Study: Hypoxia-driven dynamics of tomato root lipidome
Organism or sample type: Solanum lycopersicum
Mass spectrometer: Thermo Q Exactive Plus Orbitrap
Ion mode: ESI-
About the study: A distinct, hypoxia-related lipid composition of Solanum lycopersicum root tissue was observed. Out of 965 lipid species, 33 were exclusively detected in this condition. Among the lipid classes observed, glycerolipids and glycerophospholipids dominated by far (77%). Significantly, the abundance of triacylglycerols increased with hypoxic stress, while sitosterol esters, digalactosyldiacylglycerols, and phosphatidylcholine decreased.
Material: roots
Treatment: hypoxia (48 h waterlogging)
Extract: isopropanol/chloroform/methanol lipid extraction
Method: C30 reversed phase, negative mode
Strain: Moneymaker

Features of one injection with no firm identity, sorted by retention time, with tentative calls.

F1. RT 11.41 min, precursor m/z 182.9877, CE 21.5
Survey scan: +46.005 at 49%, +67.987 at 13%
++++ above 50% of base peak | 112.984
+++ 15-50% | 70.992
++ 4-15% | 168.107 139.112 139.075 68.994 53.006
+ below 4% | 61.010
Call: Reads as inorganic or metal-containing ion. This scan alone may not settle the call. (p = 0.78)

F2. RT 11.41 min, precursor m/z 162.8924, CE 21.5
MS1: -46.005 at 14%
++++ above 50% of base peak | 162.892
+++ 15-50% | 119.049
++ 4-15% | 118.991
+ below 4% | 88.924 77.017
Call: Reads as inorganic or metal-containing ion. This scan alone may not settle the call. (p = 0.78)

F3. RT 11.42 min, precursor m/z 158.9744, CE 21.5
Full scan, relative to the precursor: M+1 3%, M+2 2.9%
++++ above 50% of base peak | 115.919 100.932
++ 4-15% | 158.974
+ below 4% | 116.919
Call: Reads as inorganic or metal-containing ion. (p = 0.80)

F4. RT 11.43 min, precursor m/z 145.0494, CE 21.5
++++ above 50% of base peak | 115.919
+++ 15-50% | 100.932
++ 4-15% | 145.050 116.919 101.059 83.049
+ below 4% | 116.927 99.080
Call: Reads as inorganic or metal-containing ion. (p = 0.80) The spectrum may be mixed.

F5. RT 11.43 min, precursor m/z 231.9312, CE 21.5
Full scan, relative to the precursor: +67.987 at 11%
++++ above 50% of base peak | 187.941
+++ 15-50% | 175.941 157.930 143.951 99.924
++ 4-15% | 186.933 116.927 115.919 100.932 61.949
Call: Reads as inorganic or metal-containing ion. (p = 0.80)

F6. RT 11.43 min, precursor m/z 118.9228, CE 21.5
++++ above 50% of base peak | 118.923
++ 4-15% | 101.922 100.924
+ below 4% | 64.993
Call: Reads as inorganic or metal-containing ion. This scan alone may not settle the call. (p = 0.78) The spectrum may be mixed.

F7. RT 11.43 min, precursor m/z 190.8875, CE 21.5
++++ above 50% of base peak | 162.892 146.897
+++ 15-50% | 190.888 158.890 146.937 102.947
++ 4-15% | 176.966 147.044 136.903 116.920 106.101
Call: Reads as inorganic or metal-containing ion. (p = 0.80)

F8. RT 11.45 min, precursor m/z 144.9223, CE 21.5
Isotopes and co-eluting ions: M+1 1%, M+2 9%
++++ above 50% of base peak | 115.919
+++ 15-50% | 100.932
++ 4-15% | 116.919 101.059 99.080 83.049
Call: Reads as inorganic or metal-containing ion. (p = 0.80)

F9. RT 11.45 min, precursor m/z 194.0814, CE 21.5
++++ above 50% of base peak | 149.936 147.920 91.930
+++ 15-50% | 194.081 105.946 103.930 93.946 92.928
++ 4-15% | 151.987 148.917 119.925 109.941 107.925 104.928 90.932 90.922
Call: Reads as inorganic or metal-containing ion. (p = 0.80) The spectrum may be mixed.

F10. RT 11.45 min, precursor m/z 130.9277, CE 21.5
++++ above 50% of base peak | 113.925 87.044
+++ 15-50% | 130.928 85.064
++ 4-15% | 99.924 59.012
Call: Reads as inorganic or metal-containing ion. (p = 0.80) The spectrum may be mixed.

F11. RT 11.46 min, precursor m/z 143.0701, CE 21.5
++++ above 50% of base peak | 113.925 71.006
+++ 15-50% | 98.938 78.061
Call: Reads as inorganic or metal-containing ion. This scan alone may not settle the call. (p = 0.78) The spectrum may be mixed.

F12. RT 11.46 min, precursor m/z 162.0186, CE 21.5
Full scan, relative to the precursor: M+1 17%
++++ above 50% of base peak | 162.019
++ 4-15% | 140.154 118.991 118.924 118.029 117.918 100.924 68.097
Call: Reads as inorganic or metal-containing ion. This scan alone may not settle the call. (p = 0.78)

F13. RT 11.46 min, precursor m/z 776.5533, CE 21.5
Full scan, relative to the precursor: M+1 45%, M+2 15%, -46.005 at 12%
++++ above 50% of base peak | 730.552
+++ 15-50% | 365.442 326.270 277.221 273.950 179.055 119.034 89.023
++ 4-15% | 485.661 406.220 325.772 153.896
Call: Composition C41H78NO12-; not identified further.

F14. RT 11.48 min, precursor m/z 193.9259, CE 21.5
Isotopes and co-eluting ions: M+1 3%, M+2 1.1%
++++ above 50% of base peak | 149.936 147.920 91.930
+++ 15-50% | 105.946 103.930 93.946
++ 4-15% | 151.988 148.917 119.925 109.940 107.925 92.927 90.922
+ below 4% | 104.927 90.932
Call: Reads as inorganic or metal-containing ion. (p = 0.80)

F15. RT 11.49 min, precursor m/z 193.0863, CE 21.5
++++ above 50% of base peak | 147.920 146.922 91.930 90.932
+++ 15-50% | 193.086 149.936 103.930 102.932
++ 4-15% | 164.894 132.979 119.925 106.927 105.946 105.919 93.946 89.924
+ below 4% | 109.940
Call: Reads as inorganic or metal-containing ion. (p = 0.80) The spectrum may be mixed.
